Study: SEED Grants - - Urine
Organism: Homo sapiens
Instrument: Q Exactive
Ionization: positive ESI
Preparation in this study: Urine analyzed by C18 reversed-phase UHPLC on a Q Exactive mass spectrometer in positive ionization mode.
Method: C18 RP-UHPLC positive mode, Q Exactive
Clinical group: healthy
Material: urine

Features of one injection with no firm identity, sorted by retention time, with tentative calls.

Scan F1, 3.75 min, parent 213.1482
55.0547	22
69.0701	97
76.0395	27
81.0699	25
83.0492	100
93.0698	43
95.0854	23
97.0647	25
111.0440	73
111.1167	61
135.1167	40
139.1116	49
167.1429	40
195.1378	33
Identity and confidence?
Likely formula C12H20O3 ([M+H]+, ion C12H21O3+).
Possible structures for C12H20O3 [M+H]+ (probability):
  Dihydrojasmonic Acid, CCCCCC1C(=O)CCC1CC(=O)O (47%)
  something else (53%)
Peak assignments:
  55.0547 = C4H7+
  69.0701 = C5H9+
  81.0699 = C6H9+
  83.0492 = C5H7O+
  93.0698 = C7H9+
  95.0854 = C7H11+
  97.0647 = C6H9O+
  111.0440 = C6H7O2+
  111.1167 = C8H15+
  135.1167 = C10H15+
  139.1116 = C9H15O+
  167.1429 = C11H19O+
  195.1378 = C12H19O2+

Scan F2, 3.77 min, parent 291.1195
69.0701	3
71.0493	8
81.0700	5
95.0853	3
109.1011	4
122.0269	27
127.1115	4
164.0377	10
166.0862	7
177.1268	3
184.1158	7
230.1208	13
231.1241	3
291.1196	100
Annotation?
Tentative composition C14H20NaO5+. Another ion of the same compound would help confirm this.

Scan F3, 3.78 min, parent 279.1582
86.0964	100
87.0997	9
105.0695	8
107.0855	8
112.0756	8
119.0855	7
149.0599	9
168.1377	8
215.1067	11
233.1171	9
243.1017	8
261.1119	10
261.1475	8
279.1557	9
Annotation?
Low-mass fragments fit 119.0855 C9H11+, 112.0756 C6H10NO+, 107.0855 C8H11+, 105.0695 C8H9+, 86.0964 C5H12N+. Commonly read as 86.0964 (leucine or isoleucine immonium), though other structures fit. No confident formula. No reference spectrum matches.

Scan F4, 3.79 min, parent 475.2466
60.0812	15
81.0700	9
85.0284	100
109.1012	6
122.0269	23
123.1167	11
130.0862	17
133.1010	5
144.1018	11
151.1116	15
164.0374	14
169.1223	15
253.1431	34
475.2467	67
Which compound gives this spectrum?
Likely formula C22H38N2O7S ([M+H]+, ion C22H39N2O7S+).
Possible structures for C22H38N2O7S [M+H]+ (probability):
  CCCCCC=CC(CC(=O)OC(CC(=O)[O-])C[N+](C)(C)C)SCC(NC(C)=O)C(=O)O (in silico) (15%)
  something else (85%)
Peak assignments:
  60.0812 = C3H10N+
  81.0700 = C6H9+
  85.0284 = C4H5O2+
  109.1012 = C8H13+
  122.0269 = C3H8NO2S+
  123.1167 = C9H15+
  130.0862 = C6H12NO2+
  133.1010 = C10H13+
  144.1018 = C7H14NO2+
  151.1116 = C10H15O+
  164.0374 = C5H10NO3S+
  169.1223 = C10H17O2+
  253.1431 = C14H21O4+
  475.2467 = precursor

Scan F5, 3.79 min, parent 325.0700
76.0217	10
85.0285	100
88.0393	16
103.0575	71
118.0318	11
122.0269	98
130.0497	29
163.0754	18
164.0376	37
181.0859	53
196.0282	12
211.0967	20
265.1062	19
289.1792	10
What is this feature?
Tentatively CSCCCCNC(=S)SCC(NC(C)=O)C(=O)O (C11H20N2O3S3, [M+H]+). Likely class: Carboxylic acids and derivatives. This scan alone may not settle the call.
Possible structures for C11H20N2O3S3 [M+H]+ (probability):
  CSCCCCNC(=S)SCC(NC(C)=O)C(=O)O (57%)
  something else (43%)
Peak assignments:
  76.0217 = C2H6NS+
  85.0285 = C4H5O2+
  88.0393 = C3H6NO2+
  103.0575 = C5H11S+
  118.0318 = C4H8NOS+
  122.0269 = C3H8NO2S+
  130.0497 = C5H8NO3+
  163.0754 = C10H11O2+
  164.0376 = C5H10NO3S+
  196.0282 = C6H14NS3+

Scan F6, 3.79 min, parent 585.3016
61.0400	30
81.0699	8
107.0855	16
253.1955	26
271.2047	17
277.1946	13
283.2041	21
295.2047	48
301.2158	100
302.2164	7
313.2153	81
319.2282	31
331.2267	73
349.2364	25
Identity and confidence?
Low-mass fragments fit 107.0855 C8H11+, 81.0699 C6H9+. Ranked ion formulas (unconfirmed): C28H45N2O11+ (score 0.22, explains 90%). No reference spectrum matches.

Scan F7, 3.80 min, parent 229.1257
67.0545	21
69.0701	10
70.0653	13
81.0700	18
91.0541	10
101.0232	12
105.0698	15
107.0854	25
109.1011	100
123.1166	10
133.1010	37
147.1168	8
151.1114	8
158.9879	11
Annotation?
Low-mass fragments fit 151.1114 C10H15O+, 123.1166 C9H15+, 109.1011 C8H13+, 107.0854 C8H11+, 81.0700 C6H9+, 70.0653 C4H8N+, 69.0701 C5H9+, 67.0545 C5H7+. No confident formula. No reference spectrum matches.

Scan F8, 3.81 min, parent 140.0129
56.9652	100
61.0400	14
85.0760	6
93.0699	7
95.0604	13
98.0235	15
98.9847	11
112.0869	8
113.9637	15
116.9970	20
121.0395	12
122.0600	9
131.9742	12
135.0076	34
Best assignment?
No confident formula. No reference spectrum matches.

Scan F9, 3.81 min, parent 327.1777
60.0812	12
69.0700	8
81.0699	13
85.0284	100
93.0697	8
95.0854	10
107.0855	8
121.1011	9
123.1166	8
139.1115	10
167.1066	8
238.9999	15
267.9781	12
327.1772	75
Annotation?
Tentative composition C15H28NaO6+. Another ion of the same compound would help confirm this.
Peak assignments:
  69.0700 = C5H9+
  81.0699 = C6H9+
  85.0284 = C4H5O2+
  93.0697 = C7H9+
  95.0854 = C7H11+
  107.0855 = C8H11+
  121.1011 = C9H13+
  123.1166 = C9H15+
  139.1115 = C9H15O+
  167.1066 = C10H15O2+
  327.1772 = precursor

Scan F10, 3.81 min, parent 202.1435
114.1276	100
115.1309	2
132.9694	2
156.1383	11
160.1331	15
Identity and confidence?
[M+H]+ of C10H19NO3, probably N-Acetylaminooctanoic acid, CCCCCCC(NC(C)=O)C(=O)O. Likely class: Carboxylic acids and derivatives.
Possible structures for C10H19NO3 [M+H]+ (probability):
  N-Acetylaminooctanoic acid, CCCCCCC(NC(C)=O)C(=O)O (73%)
  something else (27%)
Peak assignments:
  114.1276 = C7H16N+
  156.1383 = C9H18NO+
  160.1331 = C8H18NO2+

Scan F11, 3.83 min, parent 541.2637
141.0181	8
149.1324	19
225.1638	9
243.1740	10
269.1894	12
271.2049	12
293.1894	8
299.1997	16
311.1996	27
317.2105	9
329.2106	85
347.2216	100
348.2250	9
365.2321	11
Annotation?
[M+H]+ of C27H40O11; a weak lead is CC12CCC(OC3OC(C(=O)O)C(O)C(O)C3O)CC1CCC1C2C(=O)CC2(C)C1CCC2(O)C(=O)CO or something close to it.
Possible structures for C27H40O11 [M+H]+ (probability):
  CC12CCC(OC3OC(C(=O)O)C(O)C(O)C3O)CC1CCC1C2C(=O)CC2(C)C1CCC2(O)C(=O)CO (33%)
  CC12CCC(O)CC1CCC1C2C(=O)CC2(C)C1CCC2(O)C(=O)COC1OC(C(=O)O)C(O)C(O)C1O (23%)
  something else (44%)
Peak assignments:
  141.0181 = C6H5O4+
  149.1324 = C11H17+
  225.1638 = C17H21+
  243.1740 = C17H23O+
  269.1894 = C19H25O+
  271.2049 = C19H27O+
  293.1894 = C21H25O+
  299.1997 = C20H27O2+
  311.1996 = C21H27O2+
  317.2105 = C20H29O3+
  329.2106 = C21H29O3+
  347.2216 = C21H31O4+
  365.2321 = C21H33O5+

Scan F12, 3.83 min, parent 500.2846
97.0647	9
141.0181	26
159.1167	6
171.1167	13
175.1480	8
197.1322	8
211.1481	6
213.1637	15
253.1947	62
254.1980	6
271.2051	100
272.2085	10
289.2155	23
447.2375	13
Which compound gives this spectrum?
[M+NH4]+ of C25H38O9; a weak lead is 11-beta-hydroxyandrosterone-3-glucuronide, CC12CC(O)C3C(CCC4CC(OC5OC(C(=O)O)C(O)C(O)C5O)CCC43C)C1CCC2=O or something close to it. Likely class: Steroids and steroid derivatives.
Possible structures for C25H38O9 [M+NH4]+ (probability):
  11-beta-hydroxyandrosterone-3-glucuronide, CC12CC(O)C3C(CCC4CC(OC5OC(C(=O)O)C(O)C(O)C5O)CCC43C)C1CCC2=O (41%)
  CC12CCC3C(CCC4CC(OC5OC(C(=O)O)C(O)C(O)C5O)CC(O)C43C)C1CCC2=O (7%)
  something else (52%)
Peak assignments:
  97.0647 = C6H9O+
  141.0181 = C6H5O4+
  159.1167 = C12H15+
  171.1167 = C13H15+
  175.1480 = C13H19+
  197.1322 = C15H17+
  211.1481 = C16H19+
  213.1637 = C16H21+
  253.1947 = C19H25+
  271.2051 = C19H27O+
  289.2155 = C19H29O2+
  447.2375 = C25H35O7+

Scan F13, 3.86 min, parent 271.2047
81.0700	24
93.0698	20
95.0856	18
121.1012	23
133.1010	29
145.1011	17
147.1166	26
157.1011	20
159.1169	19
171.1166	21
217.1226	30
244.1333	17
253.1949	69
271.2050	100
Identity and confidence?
Neutral losses: H2O to 253.1949. Low-mass fragments fit 171.1166 C13H15+, 159.1169 C12H15+, 157.1011 C12H13+, 147.1166 C11H15+, 145.1011 C11H13+, 133.1010 C10H13+, 121.1012 C9H13+, 95.0856 C7H11+, 93.0698 C7H9+, 81.0700 C6H9+. No confident formula. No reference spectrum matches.

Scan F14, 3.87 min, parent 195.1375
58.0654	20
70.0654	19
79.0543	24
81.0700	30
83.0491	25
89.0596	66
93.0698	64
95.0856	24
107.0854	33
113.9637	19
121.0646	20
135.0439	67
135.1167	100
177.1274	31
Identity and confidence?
Neutral losses: H2O to 177.1274, C2H4O2 to 135.1167. Low-mass fragments fit 135.1167 C10H15+, 121.0646 C8H9O+, 107.0854 C8H11+, 95.0856 C7H11+, 93.0698 C7H9+, 89.0596 C4H9O2+, 83.0491 C5H7O+, 81.0700 C6H9+, 79.0543 C6H7+, 58.0654 C3H8N+. Commonly read as 89.0596 (polyethylene glycol unit), though other structures fit. No confident formula. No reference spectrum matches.

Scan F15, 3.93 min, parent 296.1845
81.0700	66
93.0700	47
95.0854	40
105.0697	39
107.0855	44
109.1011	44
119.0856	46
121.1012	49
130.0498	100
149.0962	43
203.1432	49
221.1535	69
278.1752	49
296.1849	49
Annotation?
Tentative composition C16H26NO4+. This scan alone may not settle the call.
Peak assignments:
  81.0700 = C6H9+
  93.0700 = C7H9+
  95.0854 = C7H11+
  105.0697 = C8H9+
  107.0855 = C8H11+
  109.1011 = C8H13+
  119.0856 = C9H11+
  121.1012 = C9H13+
  130.0498 = C5H8NO3+
  149.0962 = C10H13O+
  203.1432 = C14H19O+
  221.1535 = C14H21O2+
  278.1752 = C16H24NO3+
  296.1849 = precursor
